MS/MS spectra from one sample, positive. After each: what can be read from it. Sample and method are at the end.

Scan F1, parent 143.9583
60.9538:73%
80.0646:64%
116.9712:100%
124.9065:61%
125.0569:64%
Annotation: Likely inorganic or metal-containing ion. The spectrum may be mixed. Retention 10.8 min. Collision energy 35.

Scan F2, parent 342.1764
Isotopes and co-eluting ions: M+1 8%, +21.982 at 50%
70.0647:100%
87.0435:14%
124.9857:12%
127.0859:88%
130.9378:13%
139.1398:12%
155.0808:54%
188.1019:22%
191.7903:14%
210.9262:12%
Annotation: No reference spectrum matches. No formula scored well. Retention 10.7 min. Collision energy 35.

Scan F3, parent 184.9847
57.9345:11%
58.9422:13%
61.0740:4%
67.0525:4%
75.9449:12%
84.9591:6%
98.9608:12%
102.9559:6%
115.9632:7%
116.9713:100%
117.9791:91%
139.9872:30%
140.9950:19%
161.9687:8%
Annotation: Likely inorganic or metal-containing ion. Retention 10.8 min. Collision energy 35.

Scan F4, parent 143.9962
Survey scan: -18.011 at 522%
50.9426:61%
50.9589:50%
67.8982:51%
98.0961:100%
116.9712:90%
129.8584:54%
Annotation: Likely inorganic or metal-containing ion. Retention 10.8 min. Collision energy 35.

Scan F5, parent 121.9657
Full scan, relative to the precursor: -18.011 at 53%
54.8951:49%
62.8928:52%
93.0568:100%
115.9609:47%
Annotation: Likely inorganic or metal-containing ion. Retention 10.7 min. Collision energy 35.

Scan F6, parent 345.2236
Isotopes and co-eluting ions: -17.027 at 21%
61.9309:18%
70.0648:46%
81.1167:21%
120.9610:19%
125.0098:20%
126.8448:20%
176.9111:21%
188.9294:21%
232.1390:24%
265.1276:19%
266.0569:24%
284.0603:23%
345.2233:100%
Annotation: The ion is C14H29N6O4+. A better scan would help confirm this. Retention 10.8 min. Collision energy 35.

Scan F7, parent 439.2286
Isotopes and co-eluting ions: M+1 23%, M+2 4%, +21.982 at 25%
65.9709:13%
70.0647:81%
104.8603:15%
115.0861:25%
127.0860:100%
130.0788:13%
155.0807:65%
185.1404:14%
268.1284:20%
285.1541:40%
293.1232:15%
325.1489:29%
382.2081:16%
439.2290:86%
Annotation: Tentative composition C19H31N6O6+. Another ion of the same compound would help confirm this. Retention 10.7 min. Collision energy 35.
Peak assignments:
- 439.2290 C19H31N6O6+ precursor
- 325.1489 C14H21N4O5+
- 293.1232 C13H17N4O4+
- 285.1541 C12H21N4O4+
- 268.1284 C12H18N3O4+
- 155.0807 C7H11N2O2+
- 127.0860 C6H11N2O+
- 115.0861 C5H11N2O+
- 70.0647 C4H8N+

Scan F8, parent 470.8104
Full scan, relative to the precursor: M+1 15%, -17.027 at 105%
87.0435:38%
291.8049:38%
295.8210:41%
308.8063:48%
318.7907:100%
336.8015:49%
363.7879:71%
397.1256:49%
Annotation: Likely inorganic or metal-containing ion. Retention 10.8 min. Collision energy 35.

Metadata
Organism or sample type: Homo sapiens
Mass spectrometer: Obitrap ID-X Tribrid
Study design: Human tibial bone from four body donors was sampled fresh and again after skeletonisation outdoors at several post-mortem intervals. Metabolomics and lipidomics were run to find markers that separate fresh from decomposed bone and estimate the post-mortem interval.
Time: 2-10 days (fresh, pre-placement)
Method: HILIC, positive ESI, metabolomics
Material: tibial bone
Decomposition stage: Fresh
Clinical group: deceased body donor
Data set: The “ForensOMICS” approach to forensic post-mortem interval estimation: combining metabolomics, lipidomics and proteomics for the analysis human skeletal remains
